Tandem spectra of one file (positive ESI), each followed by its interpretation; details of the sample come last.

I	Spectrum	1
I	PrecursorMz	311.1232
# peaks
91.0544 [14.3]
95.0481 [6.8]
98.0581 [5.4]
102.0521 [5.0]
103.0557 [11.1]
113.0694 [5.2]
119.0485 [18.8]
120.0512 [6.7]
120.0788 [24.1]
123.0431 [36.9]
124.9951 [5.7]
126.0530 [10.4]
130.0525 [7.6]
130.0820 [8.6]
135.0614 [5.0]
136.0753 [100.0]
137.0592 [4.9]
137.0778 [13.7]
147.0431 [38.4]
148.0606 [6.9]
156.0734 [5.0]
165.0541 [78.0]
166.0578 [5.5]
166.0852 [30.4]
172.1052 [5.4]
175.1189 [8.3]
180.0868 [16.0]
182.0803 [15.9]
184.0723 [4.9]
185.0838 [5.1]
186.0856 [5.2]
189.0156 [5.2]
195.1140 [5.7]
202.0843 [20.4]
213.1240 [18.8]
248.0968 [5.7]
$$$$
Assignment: [M+H]+ of C14H18N2O6, probably Glutamyltyrosine, NC(CCC(=O)NC(Cc1ccc(O)cc1)C(=O)O)C(=O)O. Class: Carboxylic acids and derivatives. Confidence 0.89. Eluted at 33 s.
Chance of each structure for C14H18N2O6 [M+H]+: Glutamyltyrosine, NC(CCC(=O)NC(Cc1ccc(O)cc1)C(=O)O)C(=O)O: 0.89; none of these: 0.11
Peaks: 91.0544 C7H7+ benzyl/tropylium; 95.0481 C6H7O+ (*c1ccc(O)cc1); 113.0694 C5H9N2O+; 119.0485 C8H7O+; 123.0431 C7H7O2+; 136.0753 C8H10NO+ tyrosine immonium; 137.0592 C8H9O2+; 147.0431 C9H7O2+; 148.0606 C5H10NO4+; 165.0541 C9H9O3+ (*C(Cc1ccc(O)cc1)C(=O)O); 166.0852 C9H12NO2+; 180.0868 C6H14NO5+; 182.0803 C9H12NO3+ (*NC(Cc1ccc(O)cc1)C(=O)O); 202.0843 C12H12NO2+; 213.1240 C10H17N2O3+ loss of C4H2O3

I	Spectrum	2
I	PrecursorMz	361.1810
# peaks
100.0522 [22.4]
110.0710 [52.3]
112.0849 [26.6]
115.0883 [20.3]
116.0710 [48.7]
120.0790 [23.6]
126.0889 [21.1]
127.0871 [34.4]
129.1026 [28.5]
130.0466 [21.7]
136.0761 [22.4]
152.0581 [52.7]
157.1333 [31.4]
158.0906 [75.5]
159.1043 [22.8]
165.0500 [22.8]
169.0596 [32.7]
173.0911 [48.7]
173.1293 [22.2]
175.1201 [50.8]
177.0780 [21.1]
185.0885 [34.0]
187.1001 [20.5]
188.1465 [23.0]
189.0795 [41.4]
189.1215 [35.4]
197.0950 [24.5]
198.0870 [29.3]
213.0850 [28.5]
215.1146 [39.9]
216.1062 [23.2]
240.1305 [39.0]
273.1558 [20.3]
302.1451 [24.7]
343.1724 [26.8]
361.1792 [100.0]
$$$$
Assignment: By mass alone: 169.0596 C7H9N2O3+, 136.0761 C8H10NO+, 129.1026 C6H13N2O+, 127.0871 C6H11N2O+, 116.0710 C5H10NO2+. No confident formula. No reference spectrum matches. Eluted at 46 s.

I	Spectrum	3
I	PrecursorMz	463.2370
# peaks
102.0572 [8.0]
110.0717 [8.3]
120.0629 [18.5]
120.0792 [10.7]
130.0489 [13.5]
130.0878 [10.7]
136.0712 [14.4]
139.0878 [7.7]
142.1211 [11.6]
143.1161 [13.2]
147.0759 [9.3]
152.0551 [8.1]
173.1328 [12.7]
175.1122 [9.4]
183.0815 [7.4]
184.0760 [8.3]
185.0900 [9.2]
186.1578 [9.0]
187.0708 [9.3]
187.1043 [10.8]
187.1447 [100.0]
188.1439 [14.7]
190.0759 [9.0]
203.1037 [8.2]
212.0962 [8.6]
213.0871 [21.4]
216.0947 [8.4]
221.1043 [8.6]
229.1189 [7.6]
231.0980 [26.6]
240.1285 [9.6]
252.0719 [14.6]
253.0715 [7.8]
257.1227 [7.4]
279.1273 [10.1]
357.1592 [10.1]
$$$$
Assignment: By mass alone: 173.1328 C13H17+, 130.0489 C5H8NO3+. No confident formula. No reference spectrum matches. Eluted at 49 s.

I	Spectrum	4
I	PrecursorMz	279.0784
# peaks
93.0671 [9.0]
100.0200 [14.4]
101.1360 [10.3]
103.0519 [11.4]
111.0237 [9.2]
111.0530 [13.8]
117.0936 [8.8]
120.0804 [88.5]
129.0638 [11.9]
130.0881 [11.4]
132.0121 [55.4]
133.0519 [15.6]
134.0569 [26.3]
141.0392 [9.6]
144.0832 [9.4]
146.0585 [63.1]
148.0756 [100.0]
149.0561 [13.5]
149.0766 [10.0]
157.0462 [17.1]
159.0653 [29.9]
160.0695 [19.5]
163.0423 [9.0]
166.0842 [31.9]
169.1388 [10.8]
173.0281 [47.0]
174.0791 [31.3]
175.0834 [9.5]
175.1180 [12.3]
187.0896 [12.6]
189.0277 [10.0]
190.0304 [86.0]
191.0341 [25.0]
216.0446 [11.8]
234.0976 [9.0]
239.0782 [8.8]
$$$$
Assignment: [M+H]+ of C13H14N2O3S; best candidate, uncertain: O=C(O)C1CSC(Cc2c[nH]c3ccc(O)cc23)N1. Confidence 0.66. Eluted at 66 s.
Chance of each structure for C13H14N2O3S [M+H]+: O=C(O)C1CSC(Cc2c[nH]c3ccc(O)cc23)N1: 0.66; none of these: 0.34
Peaks: 100.0200 C4H6NS+; 120.0804 C8H10N+; 133.0519 C8H7NO+•; 146.0585 C9H8NO+; 148.0756 C9H10NO+; 163.0423 C6H11O3S+; 173.0281 C10H7NS+•; 174.0791 C10H10N2O+•; 189.0277 C9H5N2O3+ loss of C4H10S; 190.0304 C10H8NOS+ loss of C3H7NO2

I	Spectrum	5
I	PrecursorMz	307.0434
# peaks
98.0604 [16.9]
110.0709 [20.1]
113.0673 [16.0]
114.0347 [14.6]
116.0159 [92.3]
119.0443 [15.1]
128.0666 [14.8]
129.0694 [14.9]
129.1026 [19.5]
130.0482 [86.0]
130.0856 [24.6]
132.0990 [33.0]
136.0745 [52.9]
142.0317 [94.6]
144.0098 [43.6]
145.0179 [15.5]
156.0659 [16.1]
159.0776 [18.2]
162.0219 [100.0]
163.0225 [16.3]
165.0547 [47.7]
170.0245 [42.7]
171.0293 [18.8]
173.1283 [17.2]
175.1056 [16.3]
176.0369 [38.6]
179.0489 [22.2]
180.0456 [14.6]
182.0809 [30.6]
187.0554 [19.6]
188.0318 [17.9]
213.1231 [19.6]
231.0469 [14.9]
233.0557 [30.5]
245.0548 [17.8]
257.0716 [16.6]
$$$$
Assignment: By mass alone: 98.0604 C5H8NO+. No confident formula. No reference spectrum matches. Eluted at 24 s.

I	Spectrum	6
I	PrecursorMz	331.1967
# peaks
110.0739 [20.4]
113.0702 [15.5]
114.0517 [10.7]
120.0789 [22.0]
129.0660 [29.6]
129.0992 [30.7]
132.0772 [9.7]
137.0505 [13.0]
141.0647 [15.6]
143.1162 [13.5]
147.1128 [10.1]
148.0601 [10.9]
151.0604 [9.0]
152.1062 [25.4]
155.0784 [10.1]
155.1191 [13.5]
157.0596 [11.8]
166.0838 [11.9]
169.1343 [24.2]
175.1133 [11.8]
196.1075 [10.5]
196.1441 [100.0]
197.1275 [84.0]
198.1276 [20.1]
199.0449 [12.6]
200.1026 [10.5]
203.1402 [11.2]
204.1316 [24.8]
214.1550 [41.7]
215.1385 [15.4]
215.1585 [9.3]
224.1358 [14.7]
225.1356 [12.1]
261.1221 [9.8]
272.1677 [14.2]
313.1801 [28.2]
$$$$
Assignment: Ion formula probably C14H27N4O5+. Confidence 0.54. Eluted at 38 s.
Peaks: 113.0702 C5H9N2O+; 129.0660 C5H9N2O2+; 141.0647 C6H9N2O2+; 143.1162 C7H15N2O+; 147.1128 C6H15N2O2+; 148.0601 C5H10NO4+; 152.1062 C9H14NO+; 157.0596 C6H9N2O3+; 196.1075 C9H14N3O2+; 196.1441 C10H18N3O+; 197.1275 C10H17N2O2+; 200.1026 C8H14N3O3+; 203.1402 C12H17N3+•; 214.1550 C10H20N3O2+; 215.1385 C10H19N2O3+; 225.1356 C12H19NO3+•

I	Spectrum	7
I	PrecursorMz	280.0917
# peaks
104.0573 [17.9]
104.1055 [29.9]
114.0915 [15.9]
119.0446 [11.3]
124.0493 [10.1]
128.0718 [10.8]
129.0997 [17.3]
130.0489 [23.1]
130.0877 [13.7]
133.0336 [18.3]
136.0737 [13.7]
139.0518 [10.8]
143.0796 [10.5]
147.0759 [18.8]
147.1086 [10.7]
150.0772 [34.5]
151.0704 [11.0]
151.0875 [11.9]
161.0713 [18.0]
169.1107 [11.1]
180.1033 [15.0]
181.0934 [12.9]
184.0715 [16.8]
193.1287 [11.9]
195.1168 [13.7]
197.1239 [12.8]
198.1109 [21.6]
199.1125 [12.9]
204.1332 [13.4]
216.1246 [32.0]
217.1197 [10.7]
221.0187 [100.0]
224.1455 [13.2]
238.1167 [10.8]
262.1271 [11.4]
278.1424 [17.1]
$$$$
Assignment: Ion formula probably C8H20NNaO6P+. This scan alone may not settle the call. Eluted at 21 s.

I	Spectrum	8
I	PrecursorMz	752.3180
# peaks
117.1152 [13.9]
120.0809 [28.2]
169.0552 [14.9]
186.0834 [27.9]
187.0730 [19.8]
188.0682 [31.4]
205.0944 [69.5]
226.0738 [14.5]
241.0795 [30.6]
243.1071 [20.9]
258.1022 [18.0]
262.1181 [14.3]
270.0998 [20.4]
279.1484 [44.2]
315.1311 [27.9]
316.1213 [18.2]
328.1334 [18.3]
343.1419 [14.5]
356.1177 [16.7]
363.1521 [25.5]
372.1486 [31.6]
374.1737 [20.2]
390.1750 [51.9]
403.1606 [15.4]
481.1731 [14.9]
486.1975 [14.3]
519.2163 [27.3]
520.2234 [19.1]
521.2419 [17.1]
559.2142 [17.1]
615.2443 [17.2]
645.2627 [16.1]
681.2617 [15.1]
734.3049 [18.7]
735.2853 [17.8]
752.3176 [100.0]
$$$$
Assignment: Neutral losses: H2O to 734.3049. By mass alone: 120.0809 C8H10N+. No confident formula. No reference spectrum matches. Eluted at 60 s.

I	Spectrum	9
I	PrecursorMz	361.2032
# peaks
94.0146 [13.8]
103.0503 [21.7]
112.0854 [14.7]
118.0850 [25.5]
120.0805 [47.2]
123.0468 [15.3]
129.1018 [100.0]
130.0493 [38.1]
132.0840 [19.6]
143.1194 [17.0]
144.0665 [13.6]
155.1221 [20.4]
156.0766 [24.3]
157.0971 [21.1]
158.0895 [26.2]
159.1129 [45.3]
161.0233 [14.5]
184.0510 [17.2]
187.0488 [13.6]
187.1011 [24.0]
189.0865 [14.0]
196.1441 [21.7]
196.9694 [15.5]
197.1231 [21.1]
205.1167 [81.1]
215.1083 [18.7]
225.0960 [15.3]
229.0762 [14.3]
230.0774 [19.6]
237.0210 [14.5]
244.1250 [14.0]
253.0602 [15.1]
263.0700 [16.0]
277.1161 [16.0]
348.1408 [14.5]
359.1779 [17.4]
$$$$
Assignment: By mass alone: 130.0493 C5H8NO3+, 120.0805 C8H10N+, 118.0850 C5H12NO2+. No confident formula. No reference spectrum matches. Eluted at 108 s.

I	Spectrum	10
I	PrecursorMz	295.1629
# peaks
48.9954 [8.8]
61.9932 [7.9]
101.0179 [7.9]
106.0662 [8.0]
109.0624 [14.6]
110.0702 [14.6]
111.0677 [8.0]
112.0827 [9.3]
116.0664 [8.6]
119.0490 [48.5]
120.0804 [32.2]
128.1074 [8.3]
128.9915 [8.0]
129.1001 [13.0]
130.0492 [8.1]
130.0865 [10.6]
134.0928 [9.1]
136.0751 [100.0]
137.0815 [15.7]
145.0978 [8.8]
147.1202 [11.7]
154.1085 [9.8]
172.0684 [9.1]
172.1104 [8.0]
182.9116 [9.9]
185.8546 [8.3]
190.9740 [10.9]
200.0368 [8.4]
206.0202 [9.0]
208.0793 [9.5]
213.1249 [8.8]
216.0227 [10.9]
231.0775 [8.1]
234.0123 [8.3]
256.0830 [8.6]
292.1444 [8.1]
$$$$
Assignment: [M+H]+ of C15H22N2O4; a weak lead is H-Tyr-Ile-OH, CCC(C)C(NC(=O)C(N)Cc1ccc(O)cc1)C(=O)O or something close to it. Class: Carboxylic acids and derivatives. Confidence 0.59. Eluted at 127 s.
Peaks: 119.0490 C8H7O+; 120.0804 C8H10N+; 128.1074 C7H14NO+; 128.9915 C3HN2O4+; 130.0492 C5H8NO3+; 130.0865 C6H12NO2+; 136.0751 C8H10NO+; 172.1104 C12H14N+

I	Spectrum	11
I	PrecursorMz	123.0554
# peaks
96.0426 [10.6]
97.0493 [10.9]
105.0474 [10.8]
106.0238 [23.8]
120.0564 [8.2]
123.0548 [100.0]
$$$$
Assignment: Likely formula C6H6N2O ([M+H]+, ion C6H7N2O+). Eluted at 22 s.

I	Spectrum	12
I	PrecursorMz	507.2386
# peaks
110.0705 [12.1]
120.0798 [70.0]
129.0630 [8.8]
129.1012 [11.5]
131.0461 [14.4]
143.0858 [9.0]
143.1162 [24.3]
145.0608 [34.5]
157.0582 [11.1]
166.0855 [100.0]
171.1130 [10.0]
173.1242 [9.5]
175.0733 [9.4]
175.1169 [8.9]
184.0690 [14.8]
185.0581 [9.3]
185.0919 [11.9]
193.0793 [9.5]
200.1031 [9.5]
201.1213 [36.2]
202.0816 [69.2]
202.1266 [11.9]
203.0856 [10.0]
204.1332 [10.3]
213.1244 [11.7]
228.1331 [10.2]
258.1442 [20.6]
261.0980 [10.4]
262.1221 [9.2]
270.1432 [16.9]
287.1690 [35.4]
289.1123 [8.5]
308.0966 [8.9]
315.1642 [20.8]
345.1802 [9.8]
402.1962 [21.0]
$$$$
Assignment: By mass alone: 143.0858 C11H11+, 120.0798 C8H10N+. No confident formula. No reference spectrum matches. Eluted at 30 s.

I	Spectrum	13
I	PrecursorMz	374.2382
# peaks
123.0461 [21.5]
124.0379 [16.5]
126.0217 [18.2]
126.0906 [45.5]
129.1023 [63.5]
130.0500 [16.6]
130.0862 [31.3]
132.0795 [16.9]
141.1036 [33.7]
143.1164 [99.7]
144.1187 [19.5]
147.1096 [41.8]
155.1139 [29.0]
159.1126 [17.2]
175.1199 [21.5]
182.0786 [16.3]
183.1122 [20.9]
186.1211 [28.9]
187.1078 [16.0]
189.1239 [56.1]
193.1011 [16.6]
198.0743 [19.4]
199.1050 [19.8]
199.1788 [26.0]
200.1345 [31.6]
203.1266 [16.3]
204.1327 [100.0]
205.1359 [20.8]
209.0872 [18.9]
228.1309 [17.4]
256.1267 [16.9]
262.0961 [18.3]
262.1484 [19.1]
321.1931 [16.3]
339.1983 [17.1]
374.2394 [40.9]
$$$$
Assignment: By mass alone: 130.0500 C5H8NO3+, 129.1023 C6H13N2O+. No confident formula. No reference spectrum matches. Eluted at 25 s.

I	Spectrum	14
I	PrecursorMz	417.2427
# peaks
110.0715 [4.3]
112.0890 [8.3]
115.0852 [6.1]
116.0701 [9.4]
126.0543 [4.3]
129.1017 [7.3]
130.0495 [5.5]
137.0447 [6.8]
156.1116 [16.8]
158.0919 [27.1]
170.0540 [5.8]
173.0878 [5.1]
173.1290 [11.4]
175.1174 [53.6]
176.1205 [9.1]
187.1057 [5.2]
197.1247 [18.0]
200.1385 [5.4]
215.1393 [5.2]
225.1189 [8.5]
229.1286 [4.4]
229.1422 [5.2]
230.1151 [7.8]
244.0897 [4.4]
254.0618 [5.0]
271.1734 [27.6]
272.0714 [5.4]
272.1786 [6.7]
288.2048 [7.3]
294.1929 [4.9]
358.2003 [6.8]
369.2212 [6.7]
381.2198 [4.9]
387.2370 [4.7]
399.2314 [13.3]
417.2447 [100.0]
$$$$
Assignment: Ion formula probably C17H33N6O6+. Confidence 0.56. Eluted at 44 s.
Chance of each structure for C17H32N6O6 [M+H]+: CC(C)CC(NC(=O)CCC(N)C(=O)O)C(=O)NC(CCCN=C(N)N)C(=O)O: 0.15; glutamylisoleucylarginine, CCC(C)C(NC(=O)C(N)CCC(=O)O)C(=O)NC(CCCN=C(N)N)C(=O)O: 0.06; none of these: 0.79
Peaks: 110.0715 C5H8N3+; 115.0852 C5H11N2O+; 116.0701 C5H10NO2+; 126.0543 C6H8NO2+; 129.1017 C6H13N2O+; 130.0495 C5H8NO3+; 156.1116 C7H14N3O+; 158.0919 C6H12N3O2+; 173.1290 C8H17N2O2+; 175.1174 C6H15N4O2+; 197.1247 C5H17N4O4+; 200.1385 C9H18N3O2+; 215.1393 C10H19N2O3+; 225.1189 C6H17N4O5+; 229.1286 C9H17N4O3+; 230.1151 C14H16NO2+; 271.1734 C12H23N4O3+; 369.2212 C16H29N6O4+ loss of CH4O2; 399.2314 C17H31N6O5+ loss of H2O; 417.2447 C17H33N6O6+ precursor

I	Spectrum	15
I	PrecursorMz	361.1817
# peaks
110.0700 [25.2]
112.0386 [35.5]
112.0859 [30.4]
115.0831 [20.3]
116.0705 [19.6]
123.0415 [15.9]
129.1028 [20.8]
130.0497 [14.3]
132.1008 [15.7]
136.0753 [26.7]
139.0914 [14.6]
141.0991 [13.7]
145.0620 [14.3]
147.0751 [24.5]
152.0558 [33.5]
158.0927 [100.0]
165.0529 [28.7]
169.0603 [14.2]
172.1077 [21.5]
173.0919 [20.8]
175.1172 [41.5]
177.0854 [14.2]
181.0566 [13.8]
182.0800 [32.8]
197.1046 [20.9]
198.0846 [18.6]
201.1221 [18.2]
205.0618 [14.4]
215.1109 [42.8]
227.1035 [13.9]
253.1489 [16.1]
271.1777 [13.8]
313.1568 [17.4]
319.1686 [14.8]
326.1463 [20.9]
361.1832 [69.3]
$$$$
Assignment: Likely formula C13H24N6O6 ([M+H]+, ion C13H25N6O6+). This scan alone may not settle the call. Confidence 0.88. Eluted at 25 s.
Peaks: 110.0700 C5H8N3+; 112.0386 C5H6NO2+; 112.0859 C5H10N3+; 116.0705 C5H10NO2+; 129.1028 C6H13N2O+; 130.0497 C5H8NO3+; 132.1008 C6H14NO2+; 136.0753 C8H10NO+; 145.0620 C8H7N3+•; 147.0751 C5H11N2O3+; 158.0927 C6H12N3O2+; 169.0603 C7H9N2O3+; 172.1077 C7H14N3O2+; 173.0919 C7H13N2O3+; 175.1172 C6H15N4O2+; 177.0854 C6H13N2O4+; 182.0800 C9H12NO3+; 197.1046 C10H15NO3+•; 201.1221 C9H17N2O3+; 227.1035 C11H11N6+; 253.1489 C8H21N4O5+; 326.1463 C13H20N5O5+ loss of H2O + NH3; 361.1832 C13H25N6O6+ precursor

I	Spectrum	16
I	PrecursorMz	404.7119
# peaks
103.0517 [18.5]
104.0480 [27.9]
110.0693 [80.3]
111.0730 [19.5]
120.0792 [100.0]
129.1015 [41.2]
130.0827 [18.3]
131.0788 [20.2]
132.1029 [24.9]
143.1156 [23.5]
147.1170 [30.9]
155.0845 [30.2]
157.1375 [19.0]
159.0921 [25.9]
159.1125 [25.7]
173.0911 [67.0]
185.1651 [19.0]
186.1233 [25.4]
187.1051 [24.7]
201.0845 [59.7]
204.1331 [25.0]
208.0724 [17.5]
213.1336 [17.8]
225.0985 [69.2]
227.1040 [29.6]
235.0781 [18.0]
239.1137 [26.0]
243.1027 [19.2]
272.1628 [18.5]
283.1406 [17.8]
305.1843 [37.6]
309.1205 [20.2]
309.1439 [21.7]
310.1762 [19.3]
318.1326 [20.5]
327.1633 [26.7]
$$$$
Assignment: By mass alone: 155.0845 C12H11+, 147.1170 C11H15+. No confident formula. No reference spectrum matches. Eluted at 82 s.

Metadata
Species: Mus musculus
Mass spectrometer: maXis
Preparation in this study: Aqueous and organic extraction fractions; LC-MS on a Bruker maXis QTOF.
Extract: aqueous
Data set: Mouse dataset
